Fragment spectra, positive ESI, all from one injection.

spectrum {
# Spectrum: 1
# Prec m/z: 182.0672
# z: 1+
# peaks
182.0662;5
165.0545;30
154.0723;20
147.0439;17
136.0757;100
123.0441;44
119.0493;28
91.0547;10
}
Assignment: Losses from the precursor: CO to 154.0723. The ion is C6H8N5O2+. A better scan would help confirm this. Observed at 67 s.

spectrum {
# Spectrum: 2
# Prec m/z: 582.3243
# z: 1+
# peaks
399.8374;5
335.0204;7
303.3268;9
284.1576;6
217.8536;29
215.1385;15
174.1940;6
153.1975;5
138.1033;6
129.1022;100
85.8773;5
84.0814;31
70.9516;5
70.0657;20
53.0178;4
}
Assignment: Assigned ions: 284.1576 C8H22N5O6+, 215.1385 C10H19N2O3+, 138.1033 C7H12N3+, 129.1022 C6H13N2O+, 84.0814 C5H10N+, 70.0657 C4H8N+. C26H44N7O8+; most likely C26H43N7O8 as [M+H]+. No structure assigned. Observed at 82 s.
Possible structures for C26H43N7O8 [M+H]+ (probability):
CC(C)C(NC(=O)C1CCCN1C(=O)C(CCCCN)NC(=O)C(CCC(N)=O)NC(=O)C1CCC(=O)N1)C(=O)O (in silico): 0.21
something else: 0.79

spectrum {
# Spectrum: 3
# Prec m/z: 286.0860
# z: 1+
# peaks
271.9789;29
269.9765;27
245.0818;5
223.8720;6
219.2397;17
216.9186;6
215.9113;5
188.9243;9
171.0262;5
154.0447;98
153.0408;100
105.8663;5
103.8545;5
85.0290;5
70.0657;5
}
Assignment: Losses from the precursor: C5H8O4 to 154.0447. Small ions: 85.0290 C4H5O2+. No confident formula. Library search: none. Observed at 87 s.

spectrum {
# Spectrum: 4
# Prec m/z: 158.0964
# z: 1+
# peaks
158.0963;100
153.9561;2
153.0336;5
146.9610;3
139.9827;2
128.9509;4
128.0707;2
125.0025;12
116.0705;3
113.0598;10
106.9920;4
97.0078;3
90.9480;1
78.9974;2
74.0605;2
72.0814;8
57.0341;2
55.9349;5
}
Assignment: No confident formula. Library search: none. Observed at 152 s.

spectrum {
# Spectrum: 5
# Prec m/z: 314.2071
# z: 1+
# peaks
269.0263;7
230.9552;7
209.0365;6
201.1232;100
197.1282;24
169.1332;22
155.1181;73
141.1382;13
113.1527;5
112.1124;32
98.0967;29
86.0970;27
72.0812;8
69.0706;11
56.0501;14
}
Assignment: C15H28N3O4+; most likely C15H27N3O4 as [M+H]+. No structure assigned. Observed at 201 s.

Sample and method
Source: Escherichia coli
Instrument: Q Exactive HF
Preparation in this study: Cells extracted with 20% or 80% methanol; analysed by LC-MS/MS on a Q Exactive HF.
Strain: BW25113
Extract: 80% methanol
Genotype: cutA knockout
Data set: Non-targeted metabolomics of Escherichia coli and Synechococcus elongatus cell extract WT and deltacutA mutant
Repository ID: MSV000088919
